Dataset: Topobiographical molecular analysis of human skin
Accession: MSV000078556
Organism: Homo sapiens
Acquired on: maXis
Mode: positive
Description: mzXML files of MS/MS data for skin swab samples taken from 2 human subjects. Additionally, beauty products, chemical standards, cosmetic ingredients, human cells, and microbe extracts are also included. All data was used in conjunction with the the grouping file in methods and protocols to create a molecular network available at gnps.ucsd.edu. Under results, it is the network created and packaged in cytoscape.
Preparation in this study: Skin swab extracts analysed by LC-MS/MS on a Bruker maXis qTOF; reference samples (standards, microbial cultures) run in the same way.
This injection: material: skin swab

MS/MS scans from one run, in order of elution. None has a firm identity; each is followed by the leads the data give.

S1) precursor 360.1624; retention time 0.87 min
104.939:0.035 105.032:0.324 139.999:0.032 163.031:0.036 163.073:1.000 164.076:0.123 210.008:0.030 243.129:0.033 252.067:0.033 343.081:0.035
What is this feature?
Best ion formula, uncertain: C16H26NO8+. This scan alone may not settle the call.
Peaks: 105.032 = C7H5O+ | 163.073 = C10H11O2+

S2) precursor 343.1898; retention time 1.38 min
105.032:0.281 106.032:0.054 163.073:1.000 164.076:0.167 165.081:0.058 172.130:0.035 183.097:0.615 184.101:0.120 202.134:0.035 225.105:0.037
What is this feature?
Best ion formula, uncertain: C21H27O4+.
Peaks: 105.032 = C7H5O+ | 163.073 = C10H11O2+

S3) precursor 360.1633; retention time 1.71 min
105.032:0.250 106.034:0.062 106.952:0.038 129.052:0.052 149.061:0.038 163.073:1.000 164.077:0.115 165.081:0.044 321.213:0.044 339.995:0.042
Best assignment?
C16H26NO8+; most likely C16H22O8 as [M+NH4]+. No structure assigned. This scan alone may not settle the call.
Peaks: 105.032 = C7H5O+ | 129.052 = C6H9O3+ | 163.073 = C10H11O2+

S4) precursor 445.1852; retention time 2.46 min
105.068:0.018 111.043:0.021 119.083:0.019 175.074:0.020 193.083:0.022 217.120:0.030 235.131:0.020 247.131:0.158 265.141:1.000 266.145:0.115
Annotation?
Best ion formula, uncertain: C22H30NaO8+. This scan alone may not settle the call.

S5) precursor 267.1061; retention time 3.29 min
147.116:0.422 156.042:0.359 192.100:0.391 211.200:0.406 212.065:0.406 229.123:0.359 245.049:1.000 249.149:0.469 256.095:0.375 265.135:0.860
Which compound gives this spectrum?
Best ion formula, uncertain: C11H15N4O4+. This spectrum alone may not be enough to confirm it.

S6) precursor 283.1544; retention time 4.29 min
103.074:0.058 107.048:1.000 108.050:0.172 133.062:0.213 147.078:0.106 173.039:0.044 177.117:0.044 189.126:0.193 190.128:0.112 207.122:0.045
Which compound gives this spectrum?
Best ion formula, uncertain: C15H23O5+.
Peaks: 103.074 = C5H11O2+ | 107.048 = C7H7O+ | 147.078 = C10H11O+ | 189.126 = C13H17O+ | 207.122 = C9H19O5+

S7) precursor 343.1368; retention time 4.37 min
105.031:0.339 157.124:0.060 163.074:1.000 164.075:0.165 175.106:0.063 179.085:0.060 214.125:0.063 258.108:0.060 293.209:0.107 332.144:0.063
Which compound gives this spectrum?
Best ion formula, uncertain: C16H23O8+. Another ion of the same compound would help confirm this.
Peaks: 105.031 = C7H5O+ | 163.074 = C10H11O2+ | 179.085 = C14H11+

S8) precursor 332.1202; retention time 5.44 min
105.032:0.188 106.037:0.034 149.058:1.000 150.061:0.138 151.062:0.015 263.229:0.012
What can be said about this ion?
[M+Na]+ of C15H15N7O; best candidate, uncertain: Sapanisertib, CC(C)n1nc(-c2ccc3oc(N)nc3c2)c2c(N)ncnc21. This scan alone may not settle the call.
Structure candidates for C15H15N7O [M+Na]+, most likely first: Sapanisertib, CC(C)n1nc(-c2ccc3oc(N)nc3c2)c2c(N)ncnc21, p=0.51 | not listed, p=0.49

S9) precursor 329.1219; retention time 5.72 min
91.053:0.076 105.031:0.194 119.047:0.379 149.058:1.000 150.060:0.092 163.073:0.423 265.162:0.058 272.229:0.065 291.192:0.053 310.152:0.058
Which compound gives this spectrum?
Best ion formula, uncertain: C16H17N4O4+.
Peaks: 91.053 = C7H7+ | 163.073 = C10H11O2+

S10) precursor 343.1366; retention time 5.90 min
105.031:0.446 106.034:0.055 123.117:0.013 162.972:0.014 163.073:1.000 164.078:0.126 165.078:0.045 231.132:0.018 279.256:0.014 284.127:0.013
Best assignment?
Best ion formula, uncertain: C16H23O8+.
Peaks: 105.031 = C7H5O+ | 163.073 = C10H11O2+
Structure candidates for C16H22O8 [M+H]+, most likely first: O=C(OCCCOC1OC(CO)C(O)C(O)C1O)c1ccccc1 (in silico), p=0.10 | not listed, p=0.90

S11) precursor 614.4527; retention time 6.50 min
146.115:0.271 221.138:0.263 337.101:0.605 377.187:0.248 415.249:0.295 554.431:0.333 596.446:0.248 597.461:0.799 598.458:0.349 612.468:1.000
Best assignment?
Best ion formula, uncertain: C30H64NO11+. This scan alone may not settle the call.

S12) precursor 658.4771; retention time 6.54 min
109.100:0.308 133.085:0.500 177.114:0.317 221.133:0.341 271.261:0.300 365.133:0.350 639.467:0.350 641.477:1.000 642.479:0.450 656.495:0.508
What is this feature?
Best ion formula, uncertain: C32H68NO12+. This spectrum alone may not be enough to confirm it.

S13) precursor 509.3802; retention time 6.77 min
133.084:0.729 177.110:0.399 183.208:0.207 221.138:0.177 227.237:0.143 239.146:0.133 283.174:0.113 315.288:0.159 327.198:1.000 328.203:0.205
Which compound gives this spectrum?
Best ion formula, uncertain: C30H53O6+. This scan alone may not settle the call.
Peaks: 183.208 = C13H27+ | 227.237 = C15H31O+ | 239.146 = C10H23O6+ | 315.288 = C19H39O3+

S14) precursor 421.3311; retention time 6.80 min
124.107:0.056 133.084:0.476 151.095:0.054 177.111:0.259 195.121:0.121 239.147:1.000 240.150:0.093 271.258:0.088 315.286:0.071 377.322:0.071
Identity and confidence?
Best ion formula, uncertain: C26H45O4+. This scan alone may not settle the call. Some main peaks are unassigned, so the spectrum may be mixed.

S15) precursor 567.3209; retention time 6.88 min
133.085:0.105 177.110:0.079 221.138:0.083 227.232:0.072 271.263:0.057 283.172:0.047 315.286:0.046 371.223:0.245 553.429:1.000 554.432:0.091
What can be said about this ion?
Best ion formula, uncertain: C25H52NaO10S+. This scan alone may not settle the call. Some main peaks are unassigned, so the spectrum may be mixed.

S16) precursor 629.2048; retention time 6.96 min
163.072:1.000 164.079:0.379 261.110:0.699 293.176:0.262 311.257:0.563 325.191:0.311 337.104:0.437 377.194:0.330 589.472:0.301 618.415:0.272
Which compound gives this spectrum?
Best ion formula, uncertain: C26H38NaO16+. Another ion of the same compound would help confirm this.
Peaks: 163.072 = C8H12NaO2+ | 293.176 = C17H25O4+

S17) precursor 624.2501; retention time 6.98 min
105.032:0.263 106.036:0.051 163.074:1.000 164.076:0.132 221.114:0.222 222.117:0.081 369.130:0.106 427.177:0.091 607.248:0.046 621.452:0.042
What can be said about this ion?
Best ion formula, uncertain: C26H42NO16+. This scan alone may not settle the call.
Peaks: 105.032 = C7H5O+ | 163.074 = C10H11O2+ | 221.114 = C13H17O3+

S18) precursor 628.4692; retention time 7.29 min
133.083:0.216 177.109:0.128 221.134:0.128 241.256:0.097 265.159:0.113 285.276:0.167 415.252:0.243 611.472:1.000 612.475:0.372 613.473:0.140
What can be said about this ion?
Best ion formula, uncertain: C34H66N3O5S+.
Peaks: 221.134 = C14H21S+ | 285.276 = C18H37O2+ | 415.252 = C22H39O5S+
Structure candidates for C34H65N3O5S [M+H]+, most likely first: Squalamine, CC(C)C(CCC(C)C1CCC2C3C(O)CC4CC(NCCCNCCCCN)CCC4(C)C3CCC12C)OS(=O)(=O)O, p=0.35 | not listed, p=0.65

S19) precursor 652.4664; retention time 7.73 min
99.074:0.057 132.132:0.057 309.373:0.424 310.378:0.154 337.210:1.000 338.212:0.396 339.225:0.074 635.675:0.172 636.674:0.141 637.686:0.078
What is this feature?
Best ion formula, uncertain: C35H68NNaO6P+. Another ion of the same compound would help confirm this.

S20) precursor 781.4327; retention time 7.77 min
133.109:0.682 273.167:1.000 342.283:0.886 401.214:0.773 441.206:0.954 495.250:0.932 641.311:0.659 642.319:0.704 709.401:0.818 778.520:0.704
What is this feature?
C39H66NaO14+; most likely C39H66O14 as [M+Na]+. No structure assigned. Another ion of the same compound would help confirm this.
Peaks: 495.250 = C24H40NaO9+ | 709.401 = C36H62NaO12+

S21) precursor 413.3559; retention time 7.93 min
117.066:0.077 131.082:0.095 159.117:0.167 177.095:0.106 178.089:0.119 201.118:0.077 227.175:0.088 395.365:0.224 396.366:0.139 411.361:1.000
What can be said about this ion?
Best ion formula, uncertain: C27H45N2O+. This scan alone may not settle the call. Some main peaks are unassigned, so the spectrum may be mixed.

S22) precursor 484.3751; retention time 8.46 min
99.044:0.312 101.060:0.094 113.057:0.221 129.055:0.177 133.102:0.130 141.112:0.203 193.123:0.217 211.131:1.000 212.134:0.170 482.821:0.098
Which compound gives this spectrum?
Best ion formula, uncertain: C29H51NNaO3+. Another ion of the same compound would help confirm this.
Peaks: 99.044 = C5H7O2+ | 101.060 = C5H9O2+ | 129.055 = C6H9O3+ | 133.102 = C10H13+ | 193.123 = C12H17O2+

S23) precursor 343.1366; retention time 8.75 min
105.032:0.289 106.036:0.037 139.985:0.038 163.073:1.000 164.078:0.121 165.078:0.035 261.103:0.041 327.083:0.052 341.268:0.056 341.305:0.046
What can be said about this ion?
C16H23O8+; most likely C16H22O8 as [M+H]+. No structure assigned. This scan alone may not settle the call.
Peaks: 105.032 = C7H5O+ | 163.073 = C10H11O2+

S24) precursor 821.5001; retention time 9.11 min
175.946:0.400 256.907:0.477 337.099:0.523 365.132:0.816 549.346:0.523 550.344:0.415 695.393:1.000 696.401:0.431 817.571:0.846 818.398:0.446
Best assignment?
Best ion formula, uncertain: C43H74NaO13+. Another ion of the same compound would help confirm this.

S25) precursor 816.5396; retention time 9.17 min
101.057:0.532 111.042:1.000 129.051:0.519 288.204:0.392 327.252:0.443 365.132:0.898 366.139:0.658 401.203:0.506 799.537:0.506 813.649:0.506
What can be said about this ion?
Best ion formula, uncertain: C43H78NO13+. This scan alone may not settle the call.
Peaks: 111.042 = C6H7O2+ | 327.252 = C19H35O4+ | 366.139 = C14H24NO10+

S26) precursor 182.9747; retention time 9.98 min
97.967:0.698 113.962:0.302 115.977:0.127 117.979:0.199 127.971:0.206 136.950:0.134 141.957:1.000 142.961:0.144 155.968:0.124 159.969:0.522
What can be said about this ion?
Likely inorganic or metal-containing ion.
